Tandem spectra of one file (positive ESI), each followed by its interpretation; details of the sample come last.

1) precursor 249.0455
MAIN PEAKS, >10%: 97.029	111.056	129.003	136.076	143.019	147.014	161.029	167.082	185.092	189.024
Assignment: Losses from the precursor: C2H4O2 to 189.024. RT 0.3 min.

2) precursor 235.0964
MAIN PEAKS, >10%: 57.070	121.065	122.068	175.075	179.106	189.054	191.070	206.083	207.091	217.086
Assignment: Losses from the precursor: H2O to 217.086, C2H4O2 to 175.075. By mass alone: 121.065 C8H9O+, 57.070 C4H9+. RT 2.7 min.

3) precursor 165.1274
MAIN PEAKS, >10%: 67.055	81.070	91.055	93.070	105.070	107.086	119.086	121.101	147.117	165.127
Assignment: C11H17O+; most likely C11H16O as [M+H]+. No structure assigned. RT 3.6 min.
Fragment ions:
  165.127 C11H17O+ (precursor)
  147.117 C11H15+ loss of H2O
  121.101 C9H13+ loss of C2H4O
  119.086 C9H11+ loss of C2H6O
  107.086 C8H11+ loss of C3H6O
  105.070 C8H9+ loss of C3H8O
  93.070 C7H9+ loss of C4H8O
  91.055 C7H7+ loss of C4H10O
  81.070 C6H9+ loss of C5H8O
  67.055 C5H7+ loss of C6H10O
Candidates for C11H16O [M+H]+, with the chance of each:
  bicyclo[5.3.1]undec-7-en-2-one, O=C1CCCCC2=CCCC1C2: 0.10
  not listed: 0.90

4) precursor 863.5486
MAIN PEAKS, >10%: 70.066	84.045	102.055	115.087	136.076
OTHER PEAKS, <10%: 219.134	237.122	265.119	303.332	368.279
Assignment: By mass alone: 136.076 C8H10NO+, 115.087 C5H11N2O+, 102.055 C4H8NO2+, 84.045 C4H6NO+, 70.066 C4H8N+. RT 5.0 min.

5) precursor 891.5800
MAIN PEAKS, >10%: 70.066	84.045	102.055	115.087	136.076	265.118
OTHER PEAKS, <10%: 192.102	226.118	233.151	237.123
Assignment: By mass alone: 136.076 C8H10NO+, 115.087 C5H11N2O+, 102.055 C4H8NO2+, 84.045 C4H6NO+. RT 5.2 min.

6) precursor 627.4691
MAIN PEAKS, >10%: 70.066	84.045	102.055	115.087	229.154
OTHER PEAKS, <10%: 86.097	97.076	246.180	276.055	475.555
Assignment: By mass alone: 115.087 C5H11N2O+, 102.055 C4H8NO2+, 86.097 C5H12N+, 70.066 C4H8N+. RT 5.3 min.

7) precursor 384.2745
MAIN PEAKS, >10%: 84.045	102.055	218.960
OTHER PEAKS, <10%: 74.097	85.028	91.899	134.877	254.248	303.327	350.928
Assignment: Likely the lipid FA 16:1 amide of glutamic acid (C21H37NO5, [M+H]+). RT 5.7 min.
Fragment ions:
  254.248 C16H32NO+
  102.055 C4H8NO2+
  85.028 C4H5O2+
  84.045 C4H6NO+
  74.097 C4H12N+

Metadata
Listed for the study as a whole: Botrytis cinerea, Bacillus subtilis
Acquired on: Q Exactive HF
Sample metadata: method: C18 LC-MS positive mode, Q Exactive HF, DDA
Title: Botrytis-Bacillus - Interaction
Keywords: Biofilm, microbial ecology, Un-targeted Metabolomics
